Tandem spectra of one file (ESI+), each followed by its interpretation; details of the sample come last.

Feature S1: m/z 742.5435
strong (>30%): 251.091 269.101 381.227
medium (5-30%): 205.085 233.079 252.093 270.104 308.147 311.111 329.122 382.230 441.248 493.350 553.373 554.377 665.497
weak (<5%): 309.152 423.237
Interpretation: Tentative composition C41H77NO8P+. This scan alone may not settle the call. RT 16.5 min.

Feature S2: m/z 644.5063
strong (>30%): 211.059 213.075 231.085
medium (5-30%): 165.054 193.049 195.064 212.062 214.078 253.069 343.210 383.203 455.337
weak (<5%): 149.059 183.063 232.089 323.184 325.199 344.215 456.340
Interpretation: Tentative composition C36H70NO8+. (p = 0.63). RT 16.5 min.
Peak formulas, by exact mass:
- m/z 149.059 C9H9O2+
- m/z 165.054 C9H9O3+
- m/z 183.063 C9H11O4+
- m/z 193.049 C10H9O4+
- m/z 195.064 C10H11O4+
- m/z 211.059 C10H11O5+
- m/z 213.075 C10H13O5+
- m/z 231.085 C10H15O6+
- m/z 253.069 C12H13O6+
- m/z 323.184 C18H27O5+
- m/z 325.199 C18H29O5+
- m/z 343.210 C18H31O6+
- m/z 455.337 C26H47O6+

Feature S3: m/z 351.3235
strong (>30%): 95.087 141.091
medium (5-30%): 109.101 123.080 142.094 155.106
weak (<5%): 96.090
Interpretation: Tentative formulas, best first: C23H43O2+, score 0.50. Assuming C23H43O2+: peaks explained: 155.106 C9H15O2+, 141.091 C8H13O2+, 123.080 C8H11O+, 109.101 C8H13+, 95.087 C7H11+. RT 16.5 min.

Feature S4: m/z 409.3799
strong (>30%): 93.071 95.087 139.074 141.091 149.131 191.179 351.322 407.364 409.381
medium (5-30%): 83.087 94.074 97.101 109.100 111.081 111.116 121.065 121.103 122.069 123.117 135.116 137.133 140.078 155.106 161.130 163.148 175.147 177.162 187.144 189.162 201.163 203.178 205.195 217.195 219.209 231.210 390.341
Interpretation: Composition C30H49+; not identified further. (p = 0.98). RT 16.6 min.
Peak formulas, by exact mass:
- m/z 83.087 C6H11+
- m/z 93.071 C7H9+
- m/z 95.087 C7H11+
- m/z 97.101 C7H13+
- m/z 109.100 C8H13+
- m/z 111.116 C8H15+
- m/z 123.117 C9H15+
- m/z 135.116 C10H15+
- m/z 137.133 C10H17+
- m/z 149.131 C11H17+
- m/z 163.148 C12H19+
- m/z 175.147 C13H19+
- m/z 177.162 C13H21+
- m/z 189.162 C14H21+
- m/z 191.179 C14H23+
- m/z 201.163 C15H21+
- m/z 203.178 C15H23+
- m/z 205.195 C15H25+
- m/z 217.195 C16H25+
- m/z 219.209 C16H27+
- m/z 231.210 C17H27+
- m/z 409.381 precursor

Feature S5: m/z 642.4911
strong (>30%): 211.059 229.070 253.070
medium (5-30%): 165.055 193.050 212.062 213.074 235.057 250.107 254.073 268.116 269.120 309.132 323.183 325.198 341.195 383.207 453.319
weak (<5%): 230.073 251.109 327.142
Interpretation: C36H68NO8+; most likely C36H64O8 as [M+NH4]+. No structure assigned. (p = 0.88). RT 16.6 min.
Peak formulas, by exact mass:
- m/z 165.055 C9H9O3+
- m/z 193.050 C10H9O4+
- m/z 211.059 C10H11O5+
- m/z 213.074 C10H13O5+
- m/z 229.070 C10H13O6+
- m/z 235.057 C12H11O5+
- m/z 250.107 C13H16NO4+
- m/z 251.109 C17H15O2+
- m/z 253.070 C12H13O6+
- m/z 268.116 C13H18NO5+
- m/z 309.132 C16H21O6+
- m/z 323.183 C18H27O5+
- m/z 327.142 C16H23O7+
- m/z 341.195 C18H29O6+
- m/z 453.319 C26H45O6+

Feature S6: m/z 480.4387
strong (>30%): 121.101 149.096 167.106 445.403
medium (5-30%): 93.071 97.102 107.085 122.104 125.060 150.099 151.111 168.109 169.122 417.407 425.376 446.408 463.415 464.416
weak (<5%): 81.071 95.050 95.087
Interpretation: C30H58NO3+; most likely C30H54O3 as [M+NH4]+. No structure assigned. (p = 0.79). RT 16.6 min.
Peak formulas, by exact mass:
- m/z 81.071 C6H9+
- m/z 93.071 C7H9+
- m/z 95.050 C6H7O+
- m/z 95.087 C7H11+
- m/z 97.102 C7H13+
- m/z 107.085 C8H11+
- m/z 121.101 C9H13+
- m/z 125.060 C7H9O2+
- m/z 149.096 C10H13O+
- m/z 151.111 C10H15O+
- m/z 167.106 C10H15O2+
- m/z 169.122 C10H17O2+
- m/z 417.407 C29H53O+ (loss of CH5NO2)
- m/z 445.403 C30H53O2+ (loss of H2O + NH3)
- m/z 463.415 C30H55O3+ (loss of NH3)

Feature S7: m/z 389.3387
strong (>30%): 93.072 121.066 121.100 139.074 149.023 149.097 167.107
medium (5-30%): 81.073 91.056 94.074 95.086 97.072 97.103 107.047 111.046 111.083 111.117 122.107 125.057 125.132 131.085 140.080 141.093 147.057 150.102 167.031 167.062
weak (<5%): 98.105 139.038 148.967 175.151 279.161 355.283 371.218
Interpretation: Tentative composition C26H45O2+. Possibly formed in the source. (p = 0.57). RT 16.6 min.
Peak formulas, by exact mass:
- m/z 91.056 C7H7+
- m/z 95.086 C7H11+
- m/z 97.103 C7H13+
- m/z 107.047 C7H7O+
- m/z 111.117 C8H15+
- m/z 121.066 C8H9O+
- m/z 121.100 C9H13+
- m/z 125.132 C9H17+
- m/z 131.085 C10H11+
- m/z 139.074 C8H11O2+
- m/z 149.097 C10H13O+
- m/z 167.107 C10H15O2+

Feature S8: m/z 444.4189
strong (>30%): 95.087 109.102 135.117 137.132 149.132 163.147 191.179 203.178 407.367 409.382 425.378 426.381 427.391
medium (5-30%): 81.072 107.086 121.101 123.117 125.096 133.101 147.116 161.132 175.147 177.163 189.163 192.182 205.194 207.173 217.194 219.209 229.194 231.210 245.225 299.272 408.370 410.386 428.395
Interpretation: C30H54NO+; most likely C30H50O as [M+NH4]+. No structure assigned. (p = 0.78). RT 16.8 min.
Peak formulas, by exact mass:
- m/z 95.087 C7H11+
- m/z 107.086 C8H11+
- m/z 109.102 C8H13+
- m/z 121.101 C9H13+
- m/z 123.117 C9H15+
- m/z 125.096 C8H13O+
- m/z 133.101 C10H13+
- m/z 135.117 C10H15+
- m/z 137.132 C10H17+
- m/z 147.116 C11H15+
- m/z 149.132 C11H17+
- m/z 161.132 C12H17+
- m/z 163.147 C12H19+
- m/z 175.147 C13H19+
- m/z 177.163 C13H21+
- m/z 189.163 C14H21+
- m/z 191.179 C14H23+
- m/z 203.178 C15H23+
- m/z 205.194 C15H25+
- m/z 207.173 C14H23O+
- m/z 217.194 C16H25+
- m/z 219.209 C16H27+
- m/z 229.194 C17H25+
- m/z 231.210 C17H27+
- m/z 245.225 C18H29+
- m/z 299.272 C22H35+
- m/z 409.382 C30H49+ (loss of H2O + NH3)
- m/z 427.391 C30H51O+ (loss of NH3)

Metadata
Organism or sample type: Euphorbia milii
Acquired on: Maxis II q-TOF
Study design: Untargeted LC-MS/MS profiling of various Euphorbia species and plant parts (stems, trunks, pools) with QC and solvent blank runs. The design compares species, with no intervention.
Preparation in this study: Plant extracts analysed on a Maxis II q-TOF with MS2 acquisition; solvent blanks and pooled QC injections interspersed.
Material: stem
Dataset: Various plant parts
Accession: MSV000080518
